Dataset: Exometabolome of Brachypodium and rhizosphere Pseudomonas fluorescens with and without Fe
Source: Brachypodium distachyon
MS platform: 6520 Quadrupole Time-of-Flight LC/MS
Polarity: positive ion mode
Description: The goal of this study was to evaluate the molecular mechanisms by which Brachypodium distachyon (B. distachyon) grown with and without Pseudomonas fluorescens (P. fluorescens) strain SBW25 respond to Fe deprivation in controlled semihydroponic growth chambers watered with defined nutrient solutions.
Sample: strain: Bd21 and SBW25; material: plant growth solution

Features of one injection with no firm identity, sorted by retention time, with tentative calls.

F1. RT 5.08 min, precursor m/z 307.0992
# TOP (> 60 %)
99.0425 [C5H7O2+]
# HIGH (25–60 %)
69.0332 [C4H5O+] 71.0491 [C4H7O+] 81.0325 [C5H5O+] 97.0267 [C5H5O2+] 103.0354
# MID (5–25 %)
53.0399 57.0331 [C3H5O+] 71.0956 85.0268 [C4H5O2+] 99.1132 109.0242 121.0277 [C7H5O2+] 127.0405 128.9877 141.0110 150.0904 176.0427 192.8503 223.8957 234.0824
# LOW (≤ 5 %)
99.0838
What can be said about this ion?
Best ion formula, uncertain: C12H19O9+.

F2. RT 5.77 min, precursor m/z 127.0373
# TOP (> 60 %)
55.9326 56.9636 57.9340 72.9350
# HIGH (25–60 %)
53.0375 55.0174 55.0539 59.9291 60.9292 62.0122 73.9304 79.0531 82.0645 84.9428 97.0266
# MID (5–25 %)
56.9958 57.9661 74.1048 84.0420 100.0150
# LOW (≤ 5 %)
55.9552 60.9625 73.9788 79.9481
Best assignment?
Best ion formula, uncertain: C6H7O3+. May be an in-source fragment. Much of the strong signal is not assigned to this ion.

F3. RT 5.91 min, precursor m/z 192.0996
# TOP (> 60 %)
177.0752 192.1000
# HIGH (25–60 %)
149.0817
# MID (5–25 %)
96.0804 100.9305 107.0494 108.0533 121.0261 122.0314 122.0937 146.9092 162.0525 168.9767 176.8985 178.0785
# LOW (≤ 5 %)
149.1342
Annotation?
The ion is C11H14NO2+. A better scan would help confirm this.

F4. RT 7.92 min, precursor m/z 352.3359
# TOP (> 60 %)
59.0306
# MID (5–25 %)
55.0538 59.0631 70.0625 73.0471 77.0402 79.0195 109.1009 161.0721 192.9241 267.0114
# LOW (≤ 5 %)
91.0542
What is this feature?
Low-mass fragments fit 109.1009 C8H13+, 55.0538 C4H7+.

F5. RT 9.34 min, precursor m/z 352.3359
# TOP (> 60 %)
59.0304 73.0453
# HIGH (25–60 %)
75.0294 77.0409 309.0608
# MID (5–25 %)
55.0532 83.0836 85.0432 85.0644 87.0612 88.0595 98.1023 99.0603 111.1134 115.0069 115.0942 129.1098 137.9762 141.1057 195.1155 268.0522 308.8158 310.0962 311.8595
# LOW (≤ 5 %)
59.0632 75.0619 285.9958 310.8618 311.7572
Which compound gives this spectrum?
Low-mass fragments fit 85.0644 C5H9O+, 55.0532 C4H7+.

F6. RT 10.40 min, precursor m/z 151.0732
# TOP (> 60 %)
91.0533 [C7H7+]
# MID (5–25 %)
53.0000 55.9344 57.0324 [C3H5O+] 60.9845 65.0380 [C5H5+] 66.0412 67.0530 [C5H7+] 69.9420 79.0528 [C6H7+] 81.0322 [C5H5O+] 81.0681 83.0460 91.0937 95.0842 [C7H11+] 105.0679 106.0625 108.0772 110.0367 112.9529 119.0470 122.9016 151.0749 [C9H11O2+ precursor]
What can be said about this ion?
The ion is C9H11O2+. A better scan would help confirm this.

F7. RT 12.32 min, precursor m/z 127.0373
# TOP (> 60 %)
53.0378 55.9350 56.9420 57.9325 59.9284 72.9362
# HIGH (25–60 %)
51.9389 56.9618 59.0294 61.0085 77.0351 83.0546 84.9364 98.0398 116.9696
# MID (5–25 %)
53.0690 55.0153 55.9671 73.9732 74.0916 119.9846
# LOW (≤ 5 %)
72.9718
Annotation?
The ion is C6H7O3+. A better scan would help confirm this. Much of the strong signal is not assigned to this ion.

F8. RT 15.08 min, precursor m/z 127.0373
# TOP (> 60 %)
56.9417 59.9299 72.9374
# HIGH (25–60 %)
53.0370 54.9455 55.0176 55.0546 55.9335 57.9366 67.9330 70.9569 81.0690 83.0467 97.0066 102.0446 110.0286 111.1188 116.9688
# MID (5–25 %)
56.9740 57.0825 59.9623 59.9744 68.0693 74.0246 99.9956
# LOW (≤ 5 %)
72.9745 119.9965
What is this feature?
Best ion formula, uncertain: C6H7O3+. A better scan would help confirm this. Much of the strong signal is not assigned to this ion.

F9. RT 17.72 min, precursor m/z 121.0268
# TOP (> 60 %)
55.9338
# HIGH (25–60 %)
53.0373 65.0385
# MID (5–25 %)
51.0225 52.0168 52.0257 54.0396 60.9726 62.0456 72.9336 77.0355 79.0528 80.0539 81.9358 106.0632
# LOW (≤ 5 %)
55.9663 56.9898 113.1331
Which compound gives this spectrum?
Best ion formula, uncertain: C7H5O2+. May be an in-source fragment. Much of the strong signal is not assigned to this ion.

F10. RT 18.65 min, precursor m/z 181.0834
# TOP (> 60 %)
91.0529 [C7H7+]
# HIGH (25–60 %)
77.0377 [C6H5+] 103.0527 [C8H7+] 121.0612 166.0581 181.0869
# MID (5–25 %)
55.0164 [C3H3O+] 60.9446 65.0389 [C5H5+] 67.0550 69.0331 [C4H5O+] 78.0444 90.0438 92.0625 95.0478 [C6H7O+] 104.0553 111.0781 114.9486 123.0778 125.0570 134.0316 135.0805 135.1146 139.9619 140.9557 147.0413 148.0492 149.0605 151.0368 [C8H7O3+] 178.1698
# LOW (≤ 5 %)
53.0365 57.0630 91.1074 166.1523
Best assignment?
Ion C10H13O3+, likely [M+H]+ of C10H12O3; structure open. A better scan would help confirm this.

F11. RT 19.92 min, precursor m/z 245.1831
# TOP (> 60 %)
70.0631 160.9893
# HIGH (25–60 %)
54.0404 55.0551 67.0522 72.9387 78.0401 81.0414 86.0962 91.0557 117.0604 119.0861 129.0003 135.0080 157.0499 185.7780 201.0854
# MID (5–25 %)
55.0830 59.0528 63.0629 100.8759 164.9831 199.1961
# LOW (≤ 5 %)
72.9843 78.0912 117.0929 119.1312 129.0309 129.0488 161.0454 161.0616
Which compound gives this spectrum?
Best ion formula, uncertain: C12H25N2O3+. A better scan would help confirm this. Much of the strong signal is not assigned to this ion.

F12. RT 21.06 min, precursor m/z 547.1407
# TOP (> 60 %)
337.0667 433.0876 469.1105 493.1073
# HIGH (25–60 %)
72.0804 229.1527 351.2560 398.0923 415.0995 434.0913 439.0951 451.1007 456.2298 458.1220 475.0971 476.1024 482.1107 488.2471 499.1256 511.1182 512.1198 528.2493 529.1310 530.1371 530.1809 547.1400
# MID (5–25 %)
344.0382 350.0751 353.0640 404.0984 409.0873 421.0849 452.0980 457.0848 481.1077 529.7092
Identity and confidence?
The ion is C26H27O13+.

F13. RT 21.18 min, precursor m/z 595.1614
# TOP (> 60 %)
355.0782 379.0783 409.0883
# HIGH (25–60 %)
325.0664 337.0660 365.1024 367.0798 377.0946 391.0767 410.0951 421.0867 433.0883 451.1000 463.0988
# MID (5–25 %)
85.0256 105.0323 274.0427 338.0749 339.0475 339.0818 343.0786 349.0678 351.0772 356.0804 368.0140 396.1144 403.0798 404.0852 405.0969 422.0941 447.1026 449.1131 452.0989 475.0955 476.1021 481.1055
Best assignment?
The ion is C27H31O15+.

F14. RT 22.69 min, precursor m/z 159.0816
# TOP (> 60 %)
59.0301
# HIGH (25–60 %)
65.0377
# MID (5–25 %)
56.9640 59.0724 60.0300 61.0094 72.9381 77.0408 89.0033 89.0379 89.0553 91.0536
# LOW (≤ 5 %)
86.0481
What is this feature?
Low-mass fragments fit 91.0536 C7H7+, 89.0379 C7H5+.

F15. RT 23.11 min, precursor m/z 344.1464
# TOP (> 60 %)
117.0320 [C8H5O+]
# HIGH (25–60 %)
89.0378 [C7H5+] 91.0535 [C7H7+] 145.0255 149.0569
# MID (5–25 %)
77.0217 [C2H5O3+] 77.0378 [C6H5+] 78.0471 90.0412 95.0854 [C7H11+] 118.0336 119.0476 [C8H7O+] 120.0520 134.0328 135.0370 146.0317 148.9888 151.0690 198.1251 [C14H16N+] 276.0739
# LOW (≤ 5 %)
95.0092 117.0789
What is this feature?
The ion is C19H22NO5+. Class: Cinnamic acids and derivatives. A better scan would help confirm this.

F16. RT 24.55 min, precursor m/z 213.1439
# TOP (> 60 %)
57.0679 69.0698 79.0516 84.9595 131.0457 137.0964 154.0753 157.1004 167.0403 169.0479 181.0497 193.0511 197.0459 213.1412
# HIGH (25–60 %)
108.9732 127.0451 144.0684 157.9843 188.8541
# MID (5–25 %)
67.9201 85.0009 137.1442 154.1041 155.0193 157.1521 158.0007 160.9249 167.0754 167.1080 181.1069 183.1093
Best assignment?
Unknown.
